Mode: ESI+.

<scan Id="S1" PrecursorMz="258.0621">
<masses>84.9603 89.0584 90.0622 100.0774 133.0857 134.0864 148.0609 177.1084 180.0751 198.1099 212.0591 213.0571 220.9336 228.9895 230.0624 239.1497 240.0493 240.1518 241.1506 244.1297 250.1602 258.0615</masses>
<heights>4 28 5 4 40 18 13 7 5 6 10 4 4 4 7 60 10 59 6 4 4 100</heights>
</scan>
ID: Precursor loses H2O to 240.0493. Small ions: 133.0857 C6H13O3+, 89.0584 C4H9O2+. Formula: undetermined. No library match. Elutes at 2.3 min.

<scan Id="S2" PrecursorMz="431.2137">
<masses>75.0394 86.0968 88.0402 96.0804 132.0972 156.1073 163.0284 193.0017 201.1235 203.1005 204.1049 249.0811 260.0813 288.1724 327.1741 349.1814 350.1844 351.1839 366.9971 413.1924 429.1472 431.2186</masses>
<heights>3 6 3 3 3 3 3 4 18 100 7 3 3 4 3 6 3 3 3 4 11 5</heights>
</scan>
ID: Likely formula C18H30N4O8 ([M+H]+, ion C18H31N4O8+). Class: Carboxylic acids and derivatives. This scan alone may not settle the call. Confidence 0.87. Elutes at 2.3 min.
Assigned peaks: 86.0968 C5H12N+; 201.1235 C9H17N2O3+; 203.1005 C8H15N2O4+

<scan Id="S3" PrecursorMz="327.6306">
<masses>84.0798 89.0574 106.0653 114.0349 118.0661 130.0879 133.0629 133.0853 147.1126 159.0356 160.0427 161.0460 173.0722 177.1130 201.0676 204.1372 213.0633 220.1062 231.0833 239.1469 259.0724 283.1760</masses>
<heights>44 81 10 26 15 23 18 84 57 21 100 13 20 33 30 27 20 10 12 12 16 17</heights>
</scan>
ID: Small ions: 106.0653 C7H8N+, 84.0798 C5H10N+. Formula: undetermined. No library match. Elutes at 2.7 min.

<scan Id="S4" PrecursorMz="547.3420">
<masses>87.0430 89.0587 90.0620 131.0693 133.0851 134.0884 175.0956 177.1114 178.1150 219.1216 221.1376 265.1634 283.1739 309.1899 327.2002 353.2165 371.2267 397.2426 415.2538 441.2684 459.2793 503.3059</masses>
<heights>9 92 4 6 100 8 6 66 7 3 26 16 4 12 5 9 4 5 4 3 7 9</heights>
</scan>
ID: Small ions: 89.0587 C4H9O2+, 87.0430 C4H7O2+. Formula: undetermined. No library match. Elutes at 3.1 min.

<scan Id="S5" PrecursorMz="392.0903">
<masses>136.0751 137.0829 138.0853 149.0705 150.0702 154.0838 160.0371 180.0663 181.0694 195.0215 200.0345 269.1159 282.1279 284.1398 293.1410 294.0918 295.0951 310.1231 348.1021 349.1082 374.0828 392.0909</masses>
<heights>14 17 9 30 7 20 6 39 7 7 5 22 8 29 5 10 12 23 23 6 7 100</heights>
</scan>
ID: Tentative composition C17H18N3O6S+. Elutes at 3.1 min.

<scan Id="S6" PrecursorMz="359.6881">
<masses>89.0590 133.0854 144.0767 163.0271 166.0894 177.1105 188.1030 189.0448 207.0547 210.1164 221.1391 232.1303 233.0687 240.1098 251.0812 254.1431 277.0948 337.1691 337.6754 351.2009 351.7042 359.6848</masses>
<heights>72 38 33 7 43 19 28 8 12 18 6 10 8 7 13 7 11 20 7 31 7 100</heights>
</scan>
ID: Small ions: 133.0854 C6H13O3+, 89.0590 C4H9O2+. Formula: undetermined. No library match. Elutes at 3.3 min.

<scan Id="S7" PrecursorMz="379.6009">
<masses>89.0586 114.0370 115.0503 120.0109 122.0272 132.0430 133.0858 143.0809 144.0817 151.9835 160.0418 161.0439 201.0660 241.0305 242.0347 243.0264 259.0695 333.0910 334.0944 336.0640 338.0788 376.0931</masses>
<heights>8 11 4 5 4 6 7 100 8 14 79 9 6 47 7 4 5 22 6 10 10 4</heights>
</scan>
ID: Small ions: 133.0858 C6H13O3+, 89.0586 C4H9O2+. Formula: undetermined. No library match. Elutes at 3.3 min.

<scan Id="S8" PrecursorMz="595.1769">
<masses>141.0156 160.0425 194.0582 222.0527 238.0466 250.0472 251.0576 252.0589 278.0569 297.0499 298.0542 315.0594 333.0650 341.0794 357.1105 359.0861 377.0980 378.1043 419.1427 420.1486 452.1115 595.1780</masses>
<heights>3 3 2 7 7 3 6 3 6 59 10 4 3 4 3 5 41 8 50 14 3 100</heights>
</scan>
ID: Precursor loses C6H8O6 to 419.1427. Tentative formulas, best first: C26H31N2O14+, score 0.09. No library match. Elutes at 3.7 min.

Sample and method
Source: Homo sapiens
Mass spectrometer: maXis impact HD
Preparation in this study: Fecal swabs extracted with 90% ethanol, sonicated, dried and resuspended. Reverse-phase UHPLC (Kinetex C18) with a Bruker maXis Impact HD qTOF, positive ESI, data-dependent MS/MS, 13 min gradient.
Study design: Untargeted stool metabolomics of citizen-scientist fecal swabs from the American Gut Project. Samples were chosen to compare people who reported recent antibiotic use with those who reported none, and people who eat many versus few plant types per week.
Extract: 90% ethanol-water
Method: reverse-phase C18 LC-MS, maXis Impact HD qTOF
Material: stool (fecal swab)
Project: American Gut Phase 1 - Metabolomics
